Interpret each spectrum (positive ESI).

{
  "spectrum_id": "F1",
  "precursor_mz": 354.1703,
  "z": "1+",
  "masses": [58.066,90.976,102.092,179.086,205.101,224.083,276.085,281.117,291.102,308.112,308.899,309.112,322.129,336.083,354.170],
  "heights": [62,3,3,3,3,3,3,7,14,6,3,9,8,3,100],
  "label": ["C3H8N+","","C5H12NO+","C14H11+","C16H13+","","","C18H17O3+","C19H15O3+","","","C19H17O4+","","","C21H24NO4+ precursor"]
}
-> Tentative composition C21H24NO4+. Eluted at 3.2 min.

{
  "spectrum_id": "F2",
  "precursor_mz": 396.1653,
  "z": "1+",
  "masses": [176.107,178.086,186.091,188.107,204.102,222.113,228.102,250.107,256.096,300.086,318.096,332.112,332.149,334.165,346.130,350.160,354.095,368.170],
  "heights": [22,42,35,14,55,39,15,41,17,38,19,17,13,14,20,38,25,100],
  "label": ["C11H14NO+","C10H12NO2+","C12H12NO+","C12H14NO+","C12H14NO2+","C12H16NO3+","C14H14NO2+","C13H16NO4+","C12H16O6+•","C16H14NO5+","C16H16NO6+","C17H18NO6+","C18H22NO5+","C18H24NO5+","C18H20NO6+","C18H24NO6+","","C18H26NO7+"]
}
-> Likely formula C19H25NO8 ([M+H]+, ion C19H26NO8+). Eluted at 3.3 min.

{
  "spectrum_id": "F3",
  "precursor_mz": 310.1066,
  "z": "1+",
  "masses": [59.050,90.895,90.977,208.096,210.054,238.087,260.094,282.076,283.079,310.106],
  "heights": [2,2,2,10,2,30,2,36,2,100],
  "label": ["C3H7O+","","","","C13H8NO2+","C15H12NO2+","","C16H12NO4+","","C18H16NO4+ precursor"]
}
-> Tentative composition C18H16NO4+. Eluted at 3.2 min.

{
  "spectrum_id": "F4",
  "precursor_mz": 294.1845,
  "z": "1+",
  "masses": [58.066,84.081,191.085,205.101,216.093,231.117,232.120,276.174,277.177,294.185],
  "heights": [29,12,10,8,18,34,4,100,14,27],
  "label": ["C3H8N+ dimethyliminium","C5H10N+","C15H11+","C16H13+","C17H12+•","C18H15+","","C20H22N+","","C20H24NO+ precursor"]
}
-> Likely E-10-Hydroxyamitriptyline, CN(C)CCC=C1c2ccccc2CC(O)c2ccccc21 (C20H23NO, [M+H]+). Likely class: Dibenzocycloheptenes. Eluted at 3.3 min.
Possible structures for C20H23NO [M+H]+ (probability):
  E-10-Hydroxyamitriptyline, CN(C)CCC=C1c2ccccc2CC(O)c2ccccc21: 73%
  CN(C)CCCC1(O)c2ccccc2C=Cc2ccccc21: 5%
  none of these: 22%

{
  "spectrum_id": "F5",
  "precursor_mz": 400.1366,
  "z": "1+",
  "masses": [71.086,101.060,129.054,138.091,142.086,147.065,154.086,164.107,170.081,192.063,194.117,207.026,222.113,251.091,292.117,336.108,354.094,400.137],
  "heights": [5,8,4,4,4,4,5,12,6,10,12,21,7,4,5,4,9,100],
  "label": ["C5H11+","C5H9O2+","C6H9O3+","C8H12NO+","C7H12NO2+","C6H11O4+","C8H12NO2+","C10H14NO+","C8H12NO3+","C8H11NNaO3+","C11H16NO2+","C8H8NaO5+","C12H16NO3+","","","","C17H17NNaO6+","C19H23NNaO7+ precursor"]
}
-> Tentative composition C19H23NNaO7+. Another ion of the same compound would help confirm this. Eluted at 3.4 min.

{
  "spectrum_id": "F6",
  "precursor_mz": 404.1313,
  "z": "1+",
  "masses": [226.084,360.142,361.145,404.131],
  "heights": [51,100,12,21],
  "label": ["C12H13NNaO2+","C17H23NNaO6+","","C18H23NNaO8+ precursor"]
}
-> Tentative composition C18H23NNaO8+. Eluted at 3.1 min.

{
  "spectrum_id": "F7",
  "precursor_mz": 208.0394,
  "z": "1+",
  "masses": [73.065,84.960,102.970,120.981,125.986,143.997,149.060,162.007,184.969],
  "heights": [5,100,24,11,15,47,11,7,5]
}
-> Reads as calcium adduct ion (CaC7H10N3O2+). Eluted at 3.0 min.

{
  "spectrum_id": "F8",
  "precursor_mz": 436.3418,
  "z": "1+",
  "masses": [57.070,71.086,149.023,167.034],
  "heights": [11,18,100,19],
  "label": ["C4H9+","C5H11+","C8H5O3+","C8H7O4+"]
}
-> Likely formula C26H42O4 ([M+NH4]+, ion C26H46NO4+). Likely class: Benzene and substituted derivatives. Eluted at 3.1 min.
Possible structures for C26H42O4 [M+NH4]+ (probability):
  Dinonyl phthalate, CCCCCCCCCOC(=O)c1ccccc1C(=O)OCCCCCCCCC: 11%
  Octyl decyl phthalate, CCCCCCCCCCOC(=O)c1ccccc1C(=O)OCCCCCCCC: 5%
  1-O-heptyl 2-O-undecyl benzene-1,2-dicarboxylate, CCCCCCCCCCCOC(=O)c1ccccc1C(=O)OCCCCCCC: 4%
  bis(2-ethylheptyl) benzene-1,2-dicarboxylate, CCCCCC(CC)COC(=O)c1ccccc1C(=O)OCC(CC)CCCCC: 3%
  none of these: 77%

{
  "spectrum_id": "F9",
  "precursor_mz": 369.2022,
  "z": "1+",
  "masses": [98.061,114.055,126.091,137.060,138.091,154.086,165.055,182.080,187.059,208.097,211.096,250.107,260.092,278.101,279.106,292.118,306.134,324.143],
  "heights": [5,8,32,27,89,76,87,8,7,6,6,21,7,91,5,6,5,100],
  "label": ["C5H8NO+","C5H8NO2+","C7H12NO+","C8H9O2+","C8H12NO+","C8H12NO2+","C9H9O3+","C9H12NO3+","C8H11O5+","C11H14NO3+","C11H15O4+","C13H16NO4+","","","","C15H18NO5+","C16H20NO5+","C16H22NO6+"]
}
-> Tentative composition C18H29N2O6+. Eluted at 3.1 min.

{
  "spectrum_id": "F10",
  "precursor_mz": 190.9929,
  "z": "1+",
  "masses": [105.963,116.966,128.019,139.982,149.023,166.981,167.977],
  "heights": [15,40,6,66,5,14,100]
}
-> Reads as inorganic or metal-containing ion. Eluted at 3.1 min.

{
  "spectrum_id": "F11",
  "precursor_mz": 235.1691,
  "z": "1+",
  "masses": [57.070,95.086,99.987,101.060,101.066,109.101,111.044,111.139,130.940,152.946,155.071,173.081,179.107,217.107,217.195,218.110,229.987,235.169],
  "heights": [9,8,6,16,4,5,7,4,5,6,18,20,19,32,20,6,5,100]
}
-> Ion formula C15H23O2+; adduct and structure open. This scan alone may not settle the call. Eluted at 3.3 min.

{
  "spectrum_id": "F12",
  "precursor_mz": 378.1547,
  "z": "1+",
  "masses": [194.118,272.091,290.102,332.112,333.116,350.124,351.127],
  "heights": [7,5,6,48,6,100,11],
  "label": ["C11H16NO2+","C15H14NO4+","C15H16NO5+","C17H18NO6+","","C17H20NO7+",""]
}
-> Tentative composition C19H24NO7+. Eluted at 3.4 min.

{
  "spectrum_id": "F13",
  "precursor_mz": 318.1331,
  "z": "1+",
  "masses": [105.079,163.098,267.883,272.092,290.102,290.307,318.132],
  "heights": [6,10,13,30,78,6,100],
  "label": ["","C10H13NO+•","","C15H14NO4+","C15H16NO5+","","C17H20NO5+ precursor"]
}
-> Likely formula C17H19NO5 ([M+H]+, ion C17H20NO5+). Eluted at 3.1 min.

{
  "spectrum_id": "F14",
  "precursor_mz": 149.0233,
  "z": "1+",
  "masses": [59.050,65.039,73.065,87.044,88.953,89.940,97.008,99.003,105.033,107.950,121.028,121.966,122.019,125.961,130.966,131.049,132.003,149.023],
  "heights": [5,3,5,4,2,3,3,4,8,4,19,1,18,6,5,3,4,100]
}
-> Tentative composition C8H5O3+. Possibly formed in the source. Eluted at 3.2 min.

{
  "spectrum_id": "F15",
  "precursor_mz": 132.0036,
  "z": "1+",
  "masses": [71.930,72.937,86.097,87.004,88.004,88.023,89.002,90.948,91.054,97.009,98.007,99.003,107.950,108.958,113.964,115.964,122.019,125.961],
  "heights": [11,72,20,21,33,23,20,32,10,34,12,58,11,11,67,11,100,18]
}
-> No confident match or formula. Eluted at 3.1 min.

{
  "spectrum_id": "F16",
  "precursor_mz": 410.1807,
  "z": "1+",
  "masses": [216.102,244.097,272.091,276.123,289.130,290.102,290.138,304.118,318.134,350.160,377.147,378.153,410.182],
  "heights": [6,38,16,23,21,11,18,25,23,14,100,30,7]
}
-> Formula candidates: C20H28NO8+ 0.62. If C20H28NO8+: peaks explained: 350.160 C18H24NO6+, 318.134 C17H20NO5+, 304.118 C16H18NO5+, 290.138 C16H20NO4+, 290.102 C15H16NO5+, 289.130 C13H21O7+, 276.123 C15H18NO4+, 244.097 C14H14NO3+, 216.102 C13H14NO2+. Losses from the precursor: C2H4O2 to 350.160. Eluted at 3.4 min.

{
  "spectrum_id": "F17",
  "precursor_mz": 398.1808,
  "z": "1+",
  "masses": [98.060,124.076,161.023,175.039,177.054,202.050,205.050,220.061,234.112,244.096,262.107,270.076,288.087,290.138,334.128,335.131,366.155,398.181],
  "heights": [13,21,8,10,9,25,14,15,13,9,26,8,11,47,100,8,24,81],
  "label": ["C5H8NO+","C7H10NO+","C9H5O3+","C10H7O3+","C10H9O3+","C11H8NO3+","C11H9O4+","C11H10NO4+","C13H16NO3+","","C14H16NO4+","","","C16H20NO4+","C17H20NO6+","","C18H24NO7+","C19H28NO8+ precursor"]
}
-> Tentative composition C19H28NO8+. Another ion of the same compound would help confirm this. Eluted at 3.2 min.

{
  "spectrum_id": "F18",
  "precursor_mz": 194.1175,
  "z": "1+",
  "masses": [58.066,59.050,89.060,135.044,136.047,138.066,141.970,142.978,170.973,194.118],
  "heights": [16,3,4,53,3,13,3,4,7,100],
  "label": ["C3H8N+","C3H7O+","","C8H7O2+","","","","","","C11H16NO2+ precursor"]
}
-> [M]+ of C11H16NO2; a weak lead is (4-carboxyphenyl)methyl-trimethylazanium, C[N+](C)(C)Cc1ccc(C(=O)O)cc1 or something close to it. Eluted at 3.2 min.
Possible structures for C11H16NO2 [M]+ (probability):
  (4-carboxyphenyl)methyl-trimethylazanium, C[N+](C)(C)Cc1ccc(C(=O)O)cc1: 33%
  (3-carboxyphenyl)methyl-trimethylazanium, C[N+](C)(C)Cc1cccc(C(=O)O)c1: 6%
  none of these: 61%

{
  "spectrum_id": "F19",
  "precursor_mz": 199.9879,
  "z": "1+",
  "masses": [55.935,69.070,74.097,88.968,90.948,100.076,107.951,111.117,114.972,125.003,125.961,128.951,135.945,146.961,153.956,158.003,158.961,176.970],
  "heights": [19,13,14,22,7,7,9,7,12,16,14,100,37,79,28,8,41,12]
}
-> Reads as inorganic or metal-containing ion. Eluted at 3.2 min.

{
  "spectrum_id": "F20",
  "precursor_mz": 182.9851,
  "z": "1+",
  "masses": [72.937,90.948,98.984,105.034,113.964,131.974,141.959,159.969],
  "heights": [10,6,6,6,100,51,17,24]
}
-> Reads as inorganic or metal-containing ion. Eluted at 3.3 min.

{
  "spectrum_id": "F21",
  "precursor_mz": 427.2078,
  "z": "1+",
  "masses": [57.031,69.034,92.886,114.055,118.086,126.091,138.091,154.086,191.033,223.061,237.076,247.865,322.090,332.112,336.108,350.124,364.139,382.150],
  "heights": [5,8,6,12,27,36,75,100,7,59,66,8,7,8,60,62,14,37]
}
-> Losses from the precursor: C2H7N to 382.150. Low-mass fragments fit 118.086 C5H12NO2+, 114.055 C5H8NO2+. Eluted at 3.2 min.

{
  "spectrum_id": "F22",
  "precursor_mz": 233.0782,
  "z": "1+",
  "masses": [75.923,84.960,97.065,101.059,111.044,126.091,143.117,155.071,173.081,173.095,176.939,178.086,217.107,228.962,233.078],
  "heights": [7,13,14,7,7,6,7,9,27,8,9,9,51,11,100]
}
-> Ion formula C11H14NaO4+; adduct and structure open. Another ion of the same compound would help confirm this. Eluted at 3.4 min.

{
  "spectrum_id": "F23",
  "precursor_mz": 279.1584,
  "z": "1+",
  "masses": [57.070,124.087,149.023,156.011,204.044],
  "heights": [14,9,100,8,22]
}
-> Formula candidates: C16H23O4+ 0.21. Low-mass fragments fit 57.070 C4H9+. Eluted at 3.1 min.

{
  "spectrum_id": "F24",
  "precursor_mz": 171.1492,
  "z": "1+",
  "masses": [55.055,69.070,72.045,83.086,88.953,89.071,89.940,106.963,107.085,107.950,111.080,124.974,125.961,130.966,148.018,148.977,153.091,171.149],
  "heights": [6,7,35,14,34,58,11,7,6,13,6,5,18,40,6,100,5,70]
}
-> Tentative composition C9H19N2O+. Much of the strong signal is not assigned to this ion. Eluted at 3.1 min.

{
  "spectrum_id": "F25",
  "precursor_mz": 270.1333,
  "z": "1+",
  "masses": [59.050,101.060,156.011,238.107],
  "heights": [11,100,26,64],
  "label": ["C3H7O+","C5H9O2+","","C12H16NO4+"]
}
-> Likely formula C13H19NO5 ([M+H]+, ion C13H20NO5+). Eluted at 3.2 min.

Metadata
Instrument: Q Exactive
Preparation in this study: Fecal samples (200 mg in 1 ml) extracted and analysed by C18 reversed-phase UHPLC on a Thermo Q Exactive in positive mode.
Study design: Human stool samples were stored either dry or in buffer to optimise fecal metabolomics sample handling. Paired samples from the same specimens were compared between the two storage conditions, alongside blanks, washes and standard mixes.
Sample metadata: method: C18 RP UHPLC positive, Q Exactive; material: standard mix; run type: standard
Study: Neurogerm Core buffer-stored samples.
